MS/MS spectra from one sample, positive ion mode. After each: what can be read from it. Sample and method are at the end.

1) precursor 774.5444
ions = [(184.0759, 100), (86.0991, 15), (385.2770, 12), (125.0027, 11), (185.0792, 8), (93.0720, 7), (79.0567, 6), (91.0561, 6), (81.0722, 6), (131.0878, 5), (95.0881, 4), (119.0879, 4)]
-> Composition C45H77NO7P+; not identified further. Class: Glycerophospholipids. This scan alone may not settle the call. (p = 0.96). Retention 6.1 min.

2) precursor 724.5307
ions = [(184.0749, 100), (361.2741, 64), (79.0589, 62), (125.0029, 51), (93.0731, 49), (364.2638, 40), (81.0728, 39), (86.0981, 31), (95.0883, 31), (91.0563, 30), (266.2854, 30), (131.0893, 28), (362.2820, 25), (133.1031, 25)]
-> Peaks explained: 364.2638 C25H34NO+, 361.2741 C23H37O3+, 266.2854 C18H36N+. Composition C41H75NO7P+; not identified further. Retention 6.1 min.

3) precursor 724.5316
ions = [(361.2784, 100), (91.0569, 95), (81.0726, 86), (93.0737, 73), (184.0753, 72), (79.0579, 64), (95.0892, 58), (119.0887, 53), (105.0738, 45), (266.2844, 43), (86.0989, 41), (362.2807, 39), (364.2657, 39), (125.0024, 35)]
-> Composition C41H75NO7P+; not identified further. This scan alone may not settle the call. Some main peaks are unassigned, so the spectrum may be mixed. Retention 6.1 min.

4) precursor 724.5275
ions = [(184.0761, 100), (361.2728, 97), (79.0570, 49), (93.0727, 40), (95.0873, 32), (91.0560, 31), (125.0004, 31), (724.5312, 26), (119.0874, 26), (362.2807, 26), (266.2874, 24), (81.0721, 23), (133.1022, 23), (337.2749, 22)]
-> Composition C41H75NO7P+; not identified further. This scan alone may not settle the call. (p = 0.98). Retention 6.1 min.

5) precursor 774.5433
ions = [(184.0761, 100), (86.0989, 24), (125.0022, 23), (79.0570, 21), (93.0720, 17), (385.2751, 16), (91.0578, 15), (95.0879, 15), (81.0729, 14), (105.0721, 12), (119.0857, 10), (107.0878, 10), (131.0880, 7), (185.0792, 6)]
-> Composition C45H77NO7P+; not identified further. This scan alone may not settle the call. (p = 0.96). Retention 6.3 min.

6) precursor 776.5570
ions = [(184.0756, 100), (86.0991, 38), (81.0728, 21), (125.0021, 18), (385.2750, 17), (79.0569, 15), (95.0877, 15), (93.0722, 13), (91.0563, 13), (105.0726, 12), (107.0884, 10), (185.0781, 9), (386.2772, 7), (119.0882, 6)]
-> Composition C45H79NO7P+; not identified further. This scan alone may not settle the call. Some main peaks are unassigned, so the spectrum may be mixed. Retention 6.3 min.

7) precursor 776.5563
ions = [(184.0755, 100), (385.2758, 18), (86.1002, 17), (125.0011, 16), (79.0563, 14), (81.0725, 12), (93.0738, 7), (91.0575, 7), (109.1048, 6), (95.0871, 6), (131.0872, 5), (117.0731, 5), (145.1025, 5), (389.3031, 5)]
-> Composition C45H79NO7P+; not identified further. This scan alone may not settle the call. (p = 0.96). Retention 6.4 min.

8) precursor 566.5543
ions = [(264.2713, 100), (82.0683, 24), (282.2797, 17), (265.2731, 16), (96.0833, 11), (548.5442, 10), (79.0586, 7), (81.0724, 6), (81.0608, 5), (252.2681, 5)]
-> Mass differences fit H2O to 548.5442. Tentative composition C36H72NO3+. This scan alone may not settle the call. Some main peaks are unassigned, so the spectrum may be mixed. Retention 6.5 min.

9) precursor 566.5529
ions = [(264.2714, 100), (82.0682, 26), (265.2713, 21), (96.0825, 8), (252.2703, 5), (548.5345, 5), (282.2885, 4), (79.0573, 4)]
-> Composition C36H72NO3+; not identified further. This scan alone may not settle the call. Some main peaks are unassigned, so the spectrum may be mixed. Retention 6.5 min.

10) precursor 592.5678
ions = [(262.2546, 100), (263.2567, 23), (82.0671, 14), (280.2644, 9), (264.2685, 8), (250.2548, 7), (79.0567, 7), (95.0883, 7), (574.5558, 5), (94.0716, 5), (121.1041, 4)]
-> C38H74NO3+; most likely C38H73NO3 as [M+H]+. No structure assigned. This scan alone may not settle the call. (p = 0.92). Retention 6.5 min.

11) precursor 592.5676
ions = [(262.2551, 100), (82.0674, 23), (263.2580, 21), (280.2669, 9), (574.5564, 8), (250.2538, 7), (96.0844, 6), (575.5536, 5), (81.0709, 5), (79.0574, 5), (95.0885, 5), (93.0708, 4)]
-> Composition C38H74NO3+; not identified further. This scan alone may not settle the call. Retention 6.5 min.

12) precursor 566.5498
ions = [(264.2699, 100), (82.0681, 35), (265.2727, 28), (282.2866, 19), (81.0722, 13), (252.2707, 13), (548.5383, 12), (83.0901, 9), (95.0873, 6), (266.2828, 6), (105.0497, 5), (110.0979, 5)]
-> Mass differences fit H2O to 548.5383. Tentatively the lipid Cer 36:1;O2 (C36H71NO3, [M+H]+). This scan alone may not settle the call. (p = 0.69). Retention 6.5 min.

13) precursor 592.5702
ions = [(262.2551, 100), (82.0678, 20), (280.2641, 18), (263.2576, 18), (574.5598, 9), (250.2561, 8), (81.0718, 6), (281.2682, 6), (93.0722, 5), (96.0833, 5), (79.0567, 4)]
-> Composition C38H74NO3+; not identified further. This scan alone may not settle the call. Retention 6.5 min.

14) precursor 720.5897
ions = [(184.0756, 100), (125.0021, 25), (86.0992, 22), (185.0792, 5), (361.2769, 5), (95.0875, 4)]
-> Likely the lipid PC O-32:0 (C40H82NO7P, [M+H]+). This scan alone may not settle the call. (p = 0.75). Retention 6.5 min.

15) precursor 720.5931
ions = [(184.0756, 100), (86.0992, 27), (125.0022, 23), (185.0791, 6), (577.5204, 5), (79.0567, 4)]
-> Tentatively the lipid PC O-32:0 (C40H82NO7P, [M+H]+). This scan alone may not settle the call. (p = 0.69). Retention 6.5 min.

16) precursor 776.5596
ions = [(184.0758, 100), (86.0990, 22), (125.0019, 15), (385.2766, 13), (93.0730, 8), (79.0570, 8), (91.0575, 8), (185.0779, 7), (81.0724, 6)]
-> Composition C45H79NO7P+; not identified further. This scan alone may not settle the call. (p = 0.90). Retention 6.6 min.

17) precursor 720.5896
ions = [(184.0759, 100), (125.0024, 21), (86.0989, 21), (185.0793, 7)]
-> Composition C40H83NO7P+; not identified further. This scan alone may not settle the call. (p = 0.96). Retention 6.6 min.

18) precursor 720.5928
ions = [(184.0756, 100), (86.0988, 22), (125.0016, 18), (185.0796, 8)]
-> C40H83NO7P+; most likely C40H82NO7P as [M+H]+. No structure assigned. This scan alone may not settle the call. (p = 0.85). Retention 6.6 min.

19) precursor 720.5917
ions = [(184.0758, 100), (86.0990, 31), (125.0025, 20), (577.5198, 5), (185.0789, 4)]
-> C40H83NO7P+; most likely C40H82NO7P as [M+H]+. No structure assigned. This scan alone may not settle the call. (p = 0.87). Retention 6.7 min.

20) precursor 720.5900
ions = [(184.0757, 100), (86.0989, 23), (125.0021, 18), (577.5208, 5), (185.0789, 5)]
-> C40H83NO7P+; most likely C40H82NO7P as [M+H]+. No structure assigned. This scan alone may not settle the call. (p = 0.87). Retention 6.7 min.

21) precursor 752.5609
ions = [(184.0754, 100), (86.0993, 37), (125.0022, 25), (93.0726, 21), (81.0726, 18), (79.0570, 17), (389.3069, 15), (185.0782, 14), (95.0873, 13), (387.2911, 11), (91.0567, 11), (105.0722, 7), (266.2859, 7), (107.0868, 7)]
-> Tentative composition C43H79NO7P+. Retention 6.7 min.

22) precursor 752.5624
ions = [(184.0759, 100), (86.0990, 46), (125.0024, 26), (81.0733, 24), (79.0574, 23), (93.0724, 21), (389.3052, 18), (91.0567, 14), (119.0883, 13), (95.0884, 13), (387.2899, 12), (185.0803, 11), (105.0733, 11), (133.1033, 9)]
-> Composition C43H79NO7P+; not identified further. This scan alone may not settle the call. Retention 6.7 min.

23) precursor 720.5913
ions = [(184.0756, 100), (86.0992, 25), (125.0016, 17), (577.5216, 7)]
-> C40H83NO7P+; most likely C40H82NO7P as [M+H]+. No structure assigned. This scan alone may not settle the call. (p = 0.87). Retention 6.8 min.

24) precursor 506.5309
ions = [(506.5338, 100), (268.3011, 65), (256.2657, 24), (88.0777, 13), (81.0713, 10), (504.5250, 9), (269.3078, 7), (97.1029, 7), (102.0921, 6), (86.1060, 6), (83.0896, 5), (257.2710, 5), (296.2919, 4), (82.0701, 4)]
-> By mass alone: 102.0921 C5H12NO+. Retention 6.9 min.

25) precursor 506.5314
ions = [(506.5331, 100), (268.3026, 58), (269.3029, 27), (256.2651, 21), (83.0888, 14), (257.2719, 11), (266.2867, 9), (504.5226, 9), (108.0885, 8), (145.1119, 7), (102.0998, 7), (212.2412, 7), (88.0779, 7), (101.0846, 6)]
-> Tentative composition C34H68NO+. Retention 7.0 min.

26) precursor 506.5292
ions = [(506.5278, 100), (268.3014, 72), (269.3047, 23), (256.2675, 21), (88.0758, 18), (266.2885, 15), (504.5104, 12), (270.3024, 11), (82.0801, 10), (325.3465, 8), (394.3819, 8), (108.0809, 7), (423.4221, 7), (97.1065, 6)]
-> Main product ions: 325.3465 C22H45O+, 268.3014 C18H38N+, 108.0809 C7H10N+, 88.0758 C4H10NO+. C34H68NO+; most likely C34H67NO as [M+H]+. No structure assigned. Retention 7.0 min.

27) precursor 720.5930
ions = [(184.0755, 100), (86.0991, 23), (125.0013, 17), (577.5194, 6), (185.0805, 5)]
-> C40H83NO7P+; most likely C40H82NO7P as [M+H]+. No structure assigned. This scan alone may not settle the call. (p = 0.89). Retention 7.0 min.

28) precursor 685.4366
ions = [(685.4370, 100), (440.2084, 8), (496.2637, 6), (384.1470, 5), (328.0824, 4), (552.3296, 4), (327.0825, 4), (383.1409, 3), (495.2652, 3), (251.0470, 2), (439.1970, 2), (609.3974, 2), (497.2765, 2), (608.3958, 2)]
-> Composition C42H63NaO4P+; not identified further. This ion alone may not settle the call. Retention 7.1 min.

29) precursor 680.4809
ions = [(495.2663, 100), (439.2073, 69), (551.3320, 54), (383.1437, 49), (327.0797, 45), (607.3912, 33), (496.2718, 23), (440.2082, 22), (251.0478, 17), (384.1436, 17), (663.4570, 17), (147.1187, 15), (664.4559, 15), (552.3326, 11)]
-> Mass differences fit NH3 to 663.4570. Main product ions: 551.3320 C34H48O4P+, 495.2663 C30H40O4P+. [M+NH4]+ of C42H63O4P, probably Tris(2,4-di-tert-butylphenyl)phosphate, CC(C)(C)c1ccc(OP(=O)(Oc2ccc(C(C)(C)C)cc2C(C)(C)C)Oc2ccc(C(C)(C)C)cc2C(C)(C)C)c(C(C)(C)C)c1. Retention 7.1 min.

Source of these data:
Sample origin: Mus musculus
Acquired on: maXis
Preparation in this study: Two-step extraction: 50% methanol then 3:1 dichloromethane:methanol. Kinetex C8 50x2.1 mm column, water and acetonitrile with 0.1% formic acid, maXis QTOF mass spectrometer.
Material: heart tissue
Health: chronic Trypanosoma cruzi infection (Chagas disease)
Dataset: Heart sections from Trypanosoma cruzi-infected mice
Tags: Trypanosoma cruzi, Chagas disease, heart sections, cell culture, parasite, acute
